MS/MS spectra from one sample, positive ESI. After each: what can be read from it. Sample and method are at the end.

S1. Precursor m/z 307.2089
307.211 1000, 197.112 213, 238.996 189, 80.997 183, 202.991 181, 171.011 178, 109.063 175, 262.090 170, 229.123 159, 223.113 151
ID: No annotation. Observed at 3.6 min.

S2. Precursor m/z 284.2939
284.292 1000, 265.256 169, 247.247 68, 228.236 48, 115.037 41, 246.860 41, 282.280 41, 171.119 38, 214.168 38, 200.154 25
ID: Ion formula probably C18H38NO+. Observed at 7.7 min.

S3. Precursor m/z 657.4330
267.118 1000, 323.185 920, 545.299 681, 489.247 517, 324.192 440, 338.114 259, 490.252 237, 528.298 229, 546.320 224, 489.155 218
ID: Tentatively CC(C)(C)c1cc(CCC(=O)OCC(CO)(CO)COC(=O)CCc2cc(C(C)(C)C)c(O)c(C(C)(C)C)c2)cc(C(C)(C)C)c1O (C39H60O8, [M+H]+). Likely class: Benzene and substituted derivatives. A better scan would help confirm this. Observed at 7.4 min.
Candidates for C39H60O8 [M+H]+, with the chance of each: 0.53 CC(C)(C)c1cc(CCC(=O)OCC(CO)(CO)COC(=O)CCc2cc(C(C)(C)C)c(O)c(C(C)(C)C)c2)cc(C(C)(C)C)c1O | 0.03 CC(C)(C)c1cc(CCC(=O)OCC(C)(COC(=O)CCc2cc(C(C)(C)C)c(O)c(C(C)(C)C)c2)C(O)O)cc(C(C)(C)C)c1O | 0.44 none of these

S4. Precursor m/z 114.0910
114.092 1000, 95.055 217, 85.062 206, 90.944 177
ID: Ion formula probably C6H12NO+. Observed at 4.5 min.

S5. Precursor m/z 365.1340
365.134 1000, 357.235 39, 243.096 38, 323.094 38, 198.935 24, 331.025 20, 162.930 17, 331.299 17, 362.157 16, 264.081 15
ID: Ion formula C20H22NaO5+; adduct and structure open. This ion alone may not settle the call. Observed at 1.9 min.

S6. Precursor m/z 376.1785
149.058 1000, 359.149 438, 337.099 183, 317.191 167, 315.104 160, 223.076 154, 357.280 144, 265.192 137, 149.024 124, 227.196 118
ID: Tentative formulas, best first: C20H27ClN3O2+ (69% of fragment height). Observed at 5.5 min.

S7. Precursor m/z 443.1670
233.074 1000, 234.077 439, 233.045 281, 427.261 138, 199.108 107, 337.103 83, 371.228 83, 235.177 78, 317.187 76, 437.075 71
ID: Ion formula C22H28NaO8+; adduct and structure open. A better scan would help confirm this. Some main peaks are unassigned, so the spectrum may be mixed. Observed at 3.3 min.

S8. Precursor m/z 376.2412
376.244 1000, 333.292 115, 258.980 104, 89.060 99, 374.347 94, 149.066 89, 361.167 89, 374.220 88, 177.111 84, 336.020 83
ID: Low-mass fragments fit 89.060 C4H9O2+. Possible markers: 89.060 (polyethylene glycol unit). Observed at 6.8 min.

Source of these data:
Instrument: maXis
Method: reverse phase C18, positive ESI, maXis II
Run type: blank
Project: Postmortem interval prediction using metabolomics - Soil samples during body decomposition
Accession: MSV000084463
